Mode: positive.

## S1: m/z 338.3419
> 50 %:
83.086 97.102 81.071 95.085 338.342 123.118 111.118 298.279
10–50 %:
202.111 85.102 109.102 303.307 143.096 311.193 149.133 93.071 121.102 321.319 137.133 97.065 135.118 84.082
Small ions: 137.133 C10H17+, 97.065 C6H9O+, 95.085 C7H11+, 93.071 C7H9+, 84.082 C5H10N+, 83.086 C6H11+. Formula: undetermined. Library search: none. tR 3.4 min.

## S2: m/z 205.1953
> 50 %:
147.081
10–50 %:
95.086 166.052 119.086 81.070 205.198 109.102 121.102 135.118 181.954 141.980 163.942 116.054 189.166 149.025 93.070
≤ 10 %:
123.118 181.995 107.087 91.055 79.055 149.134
The ion is C15H25+. Some main peaks are unassigned, so the spectrum may be mixed. tR 2.6 min.

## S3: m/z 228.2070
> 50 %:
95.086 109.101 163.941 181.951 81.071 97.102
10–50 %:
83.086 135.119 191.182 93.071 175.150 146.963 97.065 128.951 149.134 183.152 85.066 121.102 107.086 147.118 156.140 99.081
Tentative composition C12H26N3O+. The call may need more than this one scan. Confidence 0.71. tR 3.6 min.
Annotated peaks: 109.101: C8H13+ loss of C4H13N3O; 107.086: C8H11+ loss of C4H15N3O; 99.081: C6H11O+ loss of C6H15N3; 97.102: C7H13+ loss of C5H13N3O; 97.065: C6H9O+ loss of C6H17N3; 95.086: C7H11+ loss of C5H15N3O; 93.071: C7H9+ loss of C5H17N3O; 85.066: C5H9O+ loss of C7H17N3; 83.086: C6H11+ loss of C6H15N3O; 81.071: C6H9+ loss of C6H17N3O

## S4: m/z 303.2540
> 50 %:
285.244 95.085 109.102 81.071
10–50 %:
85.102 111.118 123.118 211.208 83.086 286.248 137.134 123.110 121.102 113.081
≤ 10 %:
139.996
Losses from the precursor: H2O to 285.244. Small ions: 95.085 C7H11+. Formula: undetermined. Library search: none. tR 2.5 min.

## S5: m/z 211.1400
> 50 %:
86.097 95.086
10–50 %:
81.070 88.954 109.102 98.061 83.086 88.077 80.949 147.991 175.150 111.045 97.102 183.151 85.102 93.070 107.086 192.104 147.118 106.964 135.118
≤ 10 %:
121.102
Small ions: 86.097 C5H12N+. Formula: undetermined. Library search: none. tR 4.5 min.

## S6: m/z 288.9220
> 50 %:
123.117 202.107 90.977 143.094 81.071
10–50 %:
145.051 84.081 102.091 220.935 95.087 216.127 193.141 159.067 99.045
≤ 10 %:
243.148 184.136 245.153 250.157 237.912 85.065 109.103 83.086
Likely inorganic or metal-containing ion. This scan alone may not settle the call. Confidence 0.77. tR 3.2 min.

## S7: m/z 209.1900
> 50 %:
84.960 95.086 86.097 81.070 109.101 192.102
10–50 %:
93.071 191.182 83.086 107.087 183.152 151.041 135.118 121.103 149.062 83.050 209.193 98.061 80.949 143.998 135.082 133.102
Small ions: 109.101 C8H13+, 95.086 C7H11+, 83.050 C5H7O+, 81.070 C6H9+. Formula: undetermined. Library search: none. tR 3.1 min.

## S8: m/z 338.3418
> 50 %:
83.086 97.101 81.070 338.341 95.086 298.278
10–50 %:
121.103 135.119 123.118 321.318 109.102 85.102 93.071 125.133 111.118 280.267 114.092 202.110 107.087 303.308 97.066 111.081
The ion is C22H44NO+. This scan alone may not settle the call. Confidence 0.97. tR 4.6 min.
Annotated peaks: 338.341: precursor; 125.133: C9H17+; 114.092: C6H12NO+; 111.118: C8H15+; 111.081: C7H11O+; 109.102: C8H13+; 97.101: C7H13+; 97.066: C6H9O+; 95.086: C7H11+; 93.071: C7H9+; 85.102: C6H13+; 83.086: C6H11+; 81.070: C6H9+

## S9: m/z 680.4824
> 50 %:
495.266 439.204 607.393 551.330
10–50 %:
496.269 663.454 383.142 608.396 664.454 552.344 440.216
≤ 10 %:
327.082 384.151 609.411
[M+NH4]+ of C42H63O4P, probably Tris(2,4-di-tert-butylphenyl)phosphate, CC(C)(C)c1ccc(OP(=O)(Oc2ccc(C(C)(C)C)cc2C(C)(C)C)Oc2ccc(C(C)(C)C)cc2C(C)(C)C)c(C(C)(C)C)c1. Confidence 0.84. tR 3.6 min.
Annotated peaks: 663.454: C42H64O4P+ loss of NH3; 607.393: C38H56O4P+ loss of C4H11N; 551.330: C34H48O4P+ loss of C8H19N; 495.266: C30H40O4P+ loss of C12H27N; 439.204: C26H32O4P+; 383.142: C22H24O4P+
Chance of each structure for C42H63O4P [M+NH4]+: Tris(2,4-di-tert-butylphenyl)phosphate, CC(C)(C)c1ccc(OP(=O)(Oc2ccc(C(C)(C)C)cc2C(C)(C)C)Oc2ccc(C(C)(C)C)cc2C(C)(C)C)c(C(C)(C)C)c1, p=84%; other, p=16%

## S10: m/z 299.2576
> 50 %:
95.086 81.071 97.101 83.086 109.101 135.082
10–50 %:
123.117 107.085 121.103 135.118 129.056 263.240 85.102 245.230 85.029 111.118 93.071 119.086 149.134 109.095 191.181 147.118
Small ions: 109.101 C8H13+, 97.101 C7H13+, 95.086 C7H11+, 93.071 C7H9+, 85.029 C4H5O2+. Formula: undetermined. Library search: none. tR 3.3 min.

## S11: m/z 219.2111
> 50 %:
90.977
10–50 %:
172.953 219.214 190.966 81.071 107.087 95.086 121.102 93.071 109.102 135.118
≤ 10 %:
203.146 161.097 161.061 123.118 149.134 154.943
The ion is C16H27+. Another ion of the same compound would help confirm this. tR 3.8 min.

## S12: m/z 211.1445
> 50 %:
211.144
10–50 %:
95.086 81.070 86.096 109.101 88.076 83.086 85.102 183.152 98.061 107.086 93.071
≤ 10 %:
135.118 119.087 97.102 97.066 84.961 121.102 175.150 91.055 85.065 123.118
Tentative composition C11H19N2O2+. Another ion of the same compound would help confirm this. Confidence 0.80. tR 2.6 min.
Annotated peaks: 211.144: precursor; 119.087: C9H11+ loss of C2H8N2O2; 109.101: C8H13+ loss of C3H6N2O2; 107.086: C8H11+ loss of C3H8N2O2; 98.061: C5H8NO+ loss of C6H11NO; 97.102: C7H13+ loss of C4H6N2O2; 97.066: C6H9O+ loss of C5H10N2O; 95.086: C7H11+ loss of C4H8N2O2; 93.071: C7H9+ loss of C4H10N2O2; 91.055: C7H7+ loss of C4H12N2O2; 88.076: C4H10NO+ loss of C7H9NO; 86.096: C5H12N+ loss of C6H7NO2; 85.102: C6H13+ loss of C5H6N2O2; 85.065: C5H9O+ loss of C6H10N2O; 83.086: C6H11+ loss of C5H8N2O2; 81.070: C6H9+ loss of C5H10N2O2

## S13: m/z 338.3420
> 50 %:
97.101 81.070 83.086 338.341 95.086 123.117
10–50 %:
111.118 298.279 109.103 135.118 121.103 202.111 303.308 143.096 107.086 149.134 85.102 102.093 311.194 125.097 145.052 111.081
Candidate ion formulas, none certain: C22H44NO+ 0.58. The first would be C22H43NO as [M+H]+. Under C22H44NO+: assigned ions: 125.097 C8H13O+, 111.081 C7H11O+, 107.086 C8H11+, 97.101 C7H13+, 95.086 C7H11+, 85.102 C6H13+, 83.086 C6H11+, 81.070 C6H9+. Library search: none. tR 4.1 min.

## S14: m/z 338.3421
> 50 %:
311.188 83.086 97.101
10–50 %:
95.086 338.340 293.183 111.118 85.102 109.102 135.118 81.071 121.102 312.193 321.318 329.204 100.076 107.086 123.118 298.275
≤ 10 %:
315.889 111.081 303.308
C22H44NO+; most likely C22H43NO as [M+H]+. No structure assigned. Confidence 0.86. tR 1.7 min.
Annotated peaks: 338.340: precursor; 111.081: C7H11O+; 109.102: C8H13+; 107.086: C8H11+; 100.076: C5H10NO+; 97.101: C7H13+; 95.086: C7H11+; 85.102: C6H13+; 83.086: C6H11+; 81.071: C6H9+

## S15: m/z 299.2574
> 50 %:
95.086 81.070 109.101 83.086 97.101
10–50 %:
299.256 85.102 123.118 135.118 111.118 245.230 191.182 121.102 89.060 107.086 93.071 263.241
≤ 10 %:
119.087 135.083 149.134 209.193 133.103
Tentative composition C18H35O3+. Confidence 0.78. tR 4.6 min.
Annotated peaks: 299.256: precursor; 109.101: C8H13+ loss of C10H22O3; 107.086: C8H11+ loss of C10H24O3; 97.101: C7H13+; 95.086: C7H11+; 93.071: C7H9+; 85.102: C6H13+; 83.086: C6H11+; 81.070: C6H9+

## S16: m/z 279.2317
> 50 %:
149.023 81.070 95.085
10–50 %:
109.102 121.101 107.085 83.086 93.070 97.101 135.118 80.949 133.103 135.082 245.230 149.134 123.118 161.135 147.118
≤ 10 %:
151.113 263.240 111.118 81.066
The ion is C18H31O2+. tR 3.0 min.

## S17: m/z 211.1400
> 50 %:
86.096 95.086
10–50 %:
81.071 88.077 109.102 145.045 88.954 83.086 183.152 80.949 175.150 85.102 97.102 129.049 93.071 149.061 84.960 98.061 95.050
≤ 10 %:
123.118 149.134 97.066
Small ions: 86.096 C5H12N+. Formula: undetermined. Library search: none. tR 3.4 min.

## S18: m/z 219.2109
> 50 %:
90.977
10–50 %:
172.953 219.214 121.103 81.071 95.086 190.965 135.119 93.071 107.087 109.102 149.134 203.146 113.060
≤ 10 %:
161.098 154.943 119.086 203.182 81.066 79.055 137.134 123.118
The ion is C16H27+. Another ion of the same compound would help confirm this. tR 3.2 min.

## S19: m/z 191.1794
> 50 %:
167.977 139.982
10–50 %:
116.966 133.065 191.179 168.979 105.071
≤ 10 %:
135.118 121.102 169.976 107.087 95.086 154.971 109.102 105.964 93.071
The ion is C14H23+. Another ion of the same compound would help confirm this. Some main peaks are unassigned, so the spectrum may be mixed. tR 2.3 min.

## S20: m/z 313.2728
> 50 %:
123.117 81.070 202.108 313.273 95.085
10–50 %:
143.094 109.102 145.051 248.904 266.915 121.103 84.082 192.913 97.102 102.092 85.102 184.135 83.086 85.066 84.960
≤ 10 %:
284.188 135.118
Small ions: 102.092 C5H12NO+, 95.085 C7H11+, 85.102 C6H13+, 85.066 C5H9O+, 83.086 C6H11+, 81.070 C6H9+. Formula: undetermined. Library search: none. tR 4.6 min.

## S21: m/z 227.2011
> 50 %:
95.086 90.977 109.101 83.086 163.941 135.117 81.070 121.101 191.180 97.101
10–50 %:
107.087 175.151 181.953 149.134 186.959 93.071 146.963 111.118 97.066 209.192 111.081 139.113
Losses from the precursor: H2O to 209.192, 2 H2O to 191.180. Small ions: 111.081 C7H11O+, 109.101 C8H13+, 97.101 C7H13+, 97.066 C6H9O+, 95.086 C7H11+, 83.086 C6H11+, 81.070 C6H9+. Formula: undetermined. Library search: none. tR 4.0 min.

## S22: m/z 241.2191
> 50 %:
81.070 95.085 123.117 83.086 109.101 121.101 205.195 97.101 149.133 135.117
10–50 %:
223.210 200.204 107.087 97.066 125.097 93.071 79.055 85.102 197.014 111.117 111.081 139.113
Losses from the precursor: H2O to 223.210. Formula: undetermined. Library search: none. tR 3.8 min.

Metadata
MS platform: Q Exactive
Preparation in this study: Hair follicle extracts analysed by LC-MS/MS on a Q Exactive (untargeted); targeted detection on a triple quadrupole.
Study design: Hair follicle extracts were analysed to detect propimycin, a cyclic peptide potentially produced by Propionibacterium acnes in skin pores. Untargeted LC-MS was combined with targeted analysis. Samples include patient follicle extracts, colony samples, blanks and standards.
This injection: run type: standard
Title: hair follicles propimycin detection
Keywords: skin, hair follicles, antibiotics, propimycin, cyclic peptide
